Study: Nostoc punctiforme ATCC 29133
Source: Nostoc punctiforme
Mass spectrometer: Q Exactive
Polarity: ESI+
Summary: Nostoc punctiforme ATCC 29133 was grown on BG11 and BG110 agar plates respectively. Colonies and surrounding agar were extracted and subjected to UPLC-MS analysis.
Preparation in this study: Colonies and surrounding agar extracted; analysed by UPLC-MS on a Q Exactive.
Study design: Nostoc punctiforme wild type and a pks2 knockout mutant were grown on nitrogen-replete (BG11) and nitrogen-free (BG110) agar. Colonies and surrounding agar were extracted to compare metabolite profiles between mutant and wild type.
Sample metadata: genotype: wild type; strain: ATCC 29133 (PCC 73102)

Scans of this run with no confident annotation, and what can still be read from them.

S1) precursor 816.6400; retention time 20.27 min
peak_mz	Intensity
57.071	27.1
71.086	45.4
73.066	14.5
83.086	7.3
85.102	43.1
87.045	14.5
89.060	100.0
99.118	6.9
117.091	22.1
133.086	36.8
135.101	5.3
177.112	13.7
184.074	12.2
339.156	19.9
Fragments with one fitting formula: 135.101 C6H15O3+, 133.086 C6H13O3+, 99.118 C7H15+, 89.060 C4H9O2+, 87.045 C4H7O2+, 85.102 C6H13+, 83.086 C6H11+, 73.066 C4H9O+, 71.086 C5H11+, 57.071 C4H9+. No confident formula. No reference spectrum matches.

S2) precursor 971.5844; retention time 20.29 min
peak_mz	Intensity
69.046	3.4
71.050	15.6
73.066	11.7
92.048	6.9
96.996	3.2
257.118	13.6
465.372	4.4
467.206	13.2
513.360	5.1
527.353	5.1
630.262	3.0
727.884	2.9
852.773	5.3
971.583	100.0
Fragments with one fitting formula: 73.066 C4H9O+, 71.050 C4H7O+. No confident formula. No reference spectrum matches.

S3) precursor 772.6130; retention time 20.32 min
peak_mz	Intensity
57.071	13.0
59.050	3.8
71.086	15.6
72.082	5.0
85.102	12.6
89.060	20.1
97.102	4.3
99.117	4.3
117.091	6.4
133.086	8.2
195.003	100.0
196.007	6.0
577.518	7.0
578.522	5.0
Fragments with one fitting formula: 133.086 C6H13O3+, 117.091 C6H13O2+, 89.060 C4H9O2+, 85.102 C6H13+, 72.082 C4H10N+, 71.086 C5H11+. No confident formula. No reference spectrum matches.

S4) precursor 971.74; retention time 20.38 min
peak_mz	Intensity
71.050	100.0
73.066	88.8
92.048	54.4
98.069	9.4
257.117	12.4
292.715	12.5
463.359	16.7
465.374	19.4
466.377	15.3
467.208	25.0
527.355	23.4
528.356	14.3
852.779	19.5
Fragments with one fitting formula: 73.066 C4H9O+, 71.050 C4H7O+. No confident formula. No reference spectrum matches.

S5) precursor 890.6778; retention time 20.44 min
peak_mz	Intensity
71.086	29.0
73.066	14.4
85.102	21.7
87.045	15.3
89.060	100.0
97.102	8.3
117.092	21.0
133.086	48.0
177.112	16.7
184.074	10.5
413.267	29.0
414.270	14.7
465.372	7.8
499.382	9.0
Fragments with one fitting formula: 133.086 C6H13O3+, 117.092 C6H13O2+, 97.102 C7H13+, 89.060 C4H9O2+, 87.045 C4H7O2+, 85.102 C6H13+, 73.066 C4H9O+, 71.086 C5H11+. No confident formula. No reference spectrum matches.

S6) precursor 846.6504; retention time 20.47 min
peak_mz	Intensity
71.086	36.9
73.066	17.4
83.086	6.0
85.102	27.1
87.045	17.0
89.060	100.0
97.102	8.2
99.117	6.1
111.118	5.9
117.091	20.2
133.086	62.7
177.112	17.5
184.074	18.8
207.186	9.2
Fragments with one fitting formula: 133.086 C6H13O3+, 117.091 C6H13O2+, 111.118 C8H15+, 99.117 C7H15+, 97.102 C7H13+, 89.060 C4H9O2+, 87.045 C4H7O2+, 85.102 C6H13+, 83.086 C6H11+, 73.066 C4H9O+, 71.086 C5H11+. No confident formula. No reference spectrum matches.

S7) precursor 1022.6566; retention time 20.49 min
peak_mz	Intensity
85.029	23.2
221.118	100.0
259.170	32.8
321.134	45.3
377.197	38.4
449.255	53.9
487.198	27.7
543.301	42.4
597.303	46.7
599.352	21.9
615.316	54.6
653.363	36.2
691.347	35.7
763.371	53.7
Fragments with one fitting formula: 85.029 C4H5O2+. No confident formula. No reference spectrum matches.

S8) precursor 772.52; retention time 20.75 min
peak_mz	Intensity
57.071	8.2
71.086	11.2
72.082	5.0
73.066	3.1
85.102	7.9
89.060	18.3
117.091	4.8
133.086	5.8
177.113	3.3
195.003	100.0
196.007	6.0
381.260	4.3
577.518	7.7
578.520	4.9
Fragments with one fitting formula: 133.086 C6H13O3+, 89.060 C4H9O2+, 85.102 C6H13+, 71.086 C5H11+. No confident formula. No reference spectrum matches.

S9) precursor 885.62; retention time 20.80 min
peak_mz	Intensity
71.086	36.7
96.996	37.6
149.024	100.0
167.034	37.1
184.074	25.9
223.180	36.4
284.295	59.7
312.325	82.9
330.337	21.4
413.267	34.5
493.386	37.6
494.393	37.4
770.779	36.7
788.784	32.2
Fragments with one fitting formula: 71.086 C5H11+. No confident formula. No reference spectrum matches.

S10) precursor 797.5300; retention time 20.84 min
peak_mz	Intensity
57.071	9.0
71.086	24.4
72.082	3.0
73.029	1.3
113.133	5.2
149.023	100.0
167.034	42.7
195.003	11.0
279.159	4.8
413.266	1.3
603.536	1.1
Fragments with one fitting formula: 113.133 C8H17+, 71.086 C5H11+, 57.071 C4H9+. No confident formula. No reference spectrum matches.

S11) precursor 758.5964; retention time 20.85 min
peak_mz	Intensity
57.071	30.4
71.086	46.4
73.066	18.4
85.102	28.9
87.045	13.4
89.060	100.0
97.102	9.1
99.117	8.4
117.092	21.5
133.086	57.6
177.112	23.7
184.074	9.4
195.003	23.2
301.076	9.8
Fragments with one fitting formula: 133.086 C6H13O3+, 117.092 C6H13O2+, 99.117 C7H15+, 97.102 C7H13+, 89.060 C4H9O2+, 87.045 C4H7O2+, 85.102 C6H13+, 73.066 C4H9O+, 71.086 C5H11+, 57.071 C4H9+. No confident formula. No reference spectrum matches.

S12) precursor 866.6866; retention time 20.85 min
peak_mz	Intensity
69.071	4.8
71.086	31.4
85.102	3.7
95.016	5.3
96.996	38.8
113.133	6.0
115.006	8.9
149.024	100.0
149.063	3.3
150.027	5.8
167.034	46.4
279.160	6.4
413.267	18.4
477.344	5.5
Fragments with one fitting formula: 113.133 C8H17+, 71.086 C5H11+. No confident formula. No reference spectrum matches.

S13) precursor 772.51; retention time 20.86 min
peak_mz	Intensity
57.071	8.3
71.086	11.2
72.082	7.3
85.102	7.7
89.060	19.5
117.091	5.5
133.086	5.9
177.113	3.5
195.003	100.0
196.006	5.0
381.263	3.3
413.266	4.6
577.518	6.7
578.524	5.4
Fragments with one fitting formula: 133.086 C6H13O3+, 117.091 C6H13O2+, 89.060 C4H9O2+, 85.102 C6H13+, 72.082 C4H10N+, 71.086 C5H11+. No confident formula. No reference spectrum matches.

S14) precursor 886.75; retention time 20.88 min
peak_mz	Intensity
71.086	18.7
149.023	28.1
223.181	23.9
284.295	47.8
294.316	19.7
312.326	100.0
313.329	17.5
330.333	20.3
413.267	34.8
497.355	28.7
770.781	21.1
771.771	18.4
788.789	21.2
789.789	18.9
Fragments with one fitting formula: 71.086 C5H11+. No confident formula. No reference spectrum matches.

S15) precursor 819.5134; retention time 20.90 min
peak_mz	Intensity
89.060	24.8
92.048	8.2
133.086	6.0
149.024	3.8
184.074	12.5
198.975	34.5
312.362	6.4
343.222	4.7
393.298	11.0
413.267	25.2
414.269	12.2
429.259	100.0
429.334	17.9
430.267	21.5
Fragments with one fitting formula: 133.086 C6H13O3+, 89.060 C4H9O2+. No confident formula. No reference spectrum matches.

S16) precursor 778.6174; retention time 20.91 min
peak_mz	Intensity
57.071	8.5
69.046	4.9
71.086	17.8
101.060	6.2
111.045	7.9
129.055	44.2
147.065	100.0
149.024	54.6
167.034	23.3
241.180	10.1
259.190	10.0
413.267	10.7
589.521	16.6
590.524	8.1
Fragments with one fitting formula: 129.055 C6H9O3+, 111.045 C6H7O2+, 101.060 C5H9O2+, 71.086 C5H11+, 57.071 C4H9+. No confident formula. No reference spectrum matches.

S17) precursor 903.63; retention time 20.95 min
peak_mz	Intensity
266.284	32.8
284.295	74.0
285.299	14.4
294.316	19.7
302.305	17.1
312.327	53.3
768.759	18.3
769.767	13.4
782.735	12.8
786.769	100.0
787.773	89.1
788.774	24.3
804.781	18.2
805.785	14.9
No confident formula. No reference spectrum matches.

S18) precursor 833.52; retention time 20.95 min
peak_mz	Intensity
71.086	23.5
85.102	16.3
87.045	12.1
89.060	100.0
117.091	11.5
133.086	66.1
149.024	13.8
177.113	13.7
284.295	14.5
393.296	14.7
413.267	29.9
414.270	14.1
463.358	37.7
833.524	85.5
Fragments with one fitting formula: 133.086 C6H13O3+, 117.091 C6H13O2+, 89.060 C4H9O2+, 87.045 C4H7O2+, 85.102 C6H13+, 71.086 C5H11+. No confident formula. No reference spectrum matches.

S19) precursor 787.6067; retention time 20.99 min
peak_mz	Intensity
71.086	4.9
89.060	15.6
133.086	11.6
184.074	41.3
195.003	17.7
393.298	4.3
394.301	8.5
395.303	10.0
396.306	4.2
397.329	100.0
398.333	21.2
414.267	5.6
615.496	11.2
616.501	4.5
Fragments with one fitting formula: 133.086 C6H13O3+, 89.060 C4H9O2+. No confident formula. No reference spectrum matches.

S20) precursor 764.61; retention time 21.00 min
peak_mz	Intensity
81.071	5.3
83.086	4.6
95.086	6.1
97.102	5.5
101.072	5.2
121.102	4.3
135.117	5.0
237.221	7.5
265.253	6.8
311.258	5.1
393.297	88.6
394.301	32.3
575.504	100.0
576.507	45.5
Fragments with one fitting formula: 135.117 C10H15+, 101.072 C4H9N2O+, 97.102 C7H13+, 95.086 C7H11+, 81.071 C6H9+. No confident formula. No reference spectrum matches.

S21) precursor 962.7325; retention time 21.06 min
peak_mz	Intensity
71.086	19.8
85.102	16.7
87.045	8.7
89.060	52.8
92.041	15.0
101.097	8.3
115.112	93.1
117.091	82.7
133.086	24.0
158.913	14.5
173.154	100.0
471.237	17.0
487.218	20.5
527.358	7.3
Fragments with one fitting formula: 117.091 C6H13O2+, 115.112 C7H15O+, 101.097 C6H13O+, 89.060 C4H9O2+, 87.045 C4H7O2+, 85.102 C6H13+, 71.086 C5H11+. No confident formula. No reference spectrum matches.

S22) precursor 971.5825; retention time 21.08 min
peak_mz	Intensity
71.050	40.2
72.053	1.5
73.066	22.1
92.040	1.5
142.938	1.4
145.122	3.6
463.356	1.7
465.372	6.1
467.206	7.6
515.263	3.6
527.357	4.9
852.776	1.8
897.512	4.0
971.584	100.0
Fragments with one fitting formula: 73.066 C4H9O+, 71.050 C4H7O+. No confident formula. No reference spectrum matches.

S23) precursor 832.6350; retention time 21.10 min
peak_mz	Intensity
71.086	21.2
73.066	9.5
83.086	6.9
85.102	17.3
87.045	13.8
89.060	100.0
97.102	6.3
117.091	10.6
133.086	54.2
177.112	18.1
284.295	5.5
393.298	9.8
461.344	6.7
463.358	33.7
Fragments with one fitting formula: 133.086 C6H13O3+, 117.091 C6H13O2+, 97.102 C7H13+, 89.060 C4H9O2+, 87.045 C4H7O2+, 85.102 C6H13+, 83.086 C6H11+, 73.066 C4H9O+, 71.086 C5H11+. No confident formula. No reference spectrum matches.

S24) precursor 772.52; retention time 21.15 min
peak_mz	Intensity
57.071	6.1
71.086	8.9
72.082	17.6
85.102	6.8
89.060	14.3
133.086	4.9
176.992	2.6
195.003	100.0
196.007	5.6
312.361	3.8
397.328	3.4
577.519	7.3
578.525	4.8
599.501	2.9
Fragments with one fitting formula: 89.060 C4H9O2+, 85.102 C6H13+, 72.082 C4H10N+, 71.086 C5H11+. No confident formula. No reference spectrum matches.

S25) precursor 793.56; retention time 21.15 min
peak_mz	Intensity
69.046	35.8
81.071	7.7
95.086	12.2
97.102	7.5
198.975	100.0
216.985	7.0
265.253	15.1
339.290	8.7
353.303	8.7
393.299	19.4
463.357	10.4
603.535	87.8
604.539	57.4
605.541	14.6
Fragments with one fitting formula: 97.102 C7H13+, 95.086 C7H11+, 81.071 C6H9+, 69.046 C3H5N2+. No confident formula. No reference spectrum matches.

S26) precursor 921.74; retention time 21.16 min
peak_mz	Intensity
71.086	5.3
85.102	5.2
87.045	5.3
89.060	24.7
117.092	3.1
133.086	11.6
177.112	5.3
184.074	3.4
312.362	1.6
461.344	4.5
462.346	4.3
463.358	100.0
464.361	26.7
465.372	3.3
Fragments with one fitting formula: 133.086 C6H13O3+, 89.060 C4H9O2+, 87.045 C4H7O2+, 85.102 C6H13+, 71.086 C5H11+. No confident formula. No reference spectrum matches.

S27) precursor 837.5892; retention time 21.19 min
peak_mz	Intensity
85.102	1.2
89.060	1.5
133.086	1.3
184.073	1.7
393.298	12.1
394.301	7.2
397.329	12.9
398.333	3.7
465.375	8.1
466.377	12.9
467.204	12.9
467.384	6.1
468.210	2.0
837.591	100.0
Fragments with one fitting formula: 133.086 C6H13O3+, 89.060 C4H9O2+, 85.102 C6H13+. No confident formula. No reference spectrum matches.

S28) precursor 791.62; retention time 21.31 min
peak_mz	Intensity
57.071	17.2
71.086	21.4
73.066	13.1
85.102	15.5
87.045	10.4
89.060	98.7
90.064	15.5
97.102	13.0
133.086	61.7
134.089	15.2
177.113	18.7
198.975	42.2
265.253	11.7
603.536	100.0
Fragments with one fitting formula: 133.086 C6H13O3+, 97.102 C7H13+, 89.060 C4H9O2+, 87.045 C4H7O2+, 85.102 C6H13+, 73.066 C4H9O+, 71.086 C5H11+. No confident formula. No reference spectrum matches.

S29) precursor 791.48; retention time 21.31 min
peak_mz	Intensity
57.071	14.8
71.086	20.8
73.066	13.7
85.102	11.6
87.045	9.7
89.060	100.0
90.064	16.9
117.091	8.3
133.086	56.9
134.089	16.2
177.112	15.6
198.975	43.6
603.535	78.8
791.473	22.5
Fragments with one fitting formula: 133.086 C6H13O3+, 117.091 C6H13O2+, 89.060 C4H9O2+, 87.045 C4H7O2+, 85.102 C6H13+, 73.066 C4H9O+, 71.086 C5H11+, 57.071 C4H9+. No confident formula. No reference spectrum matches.
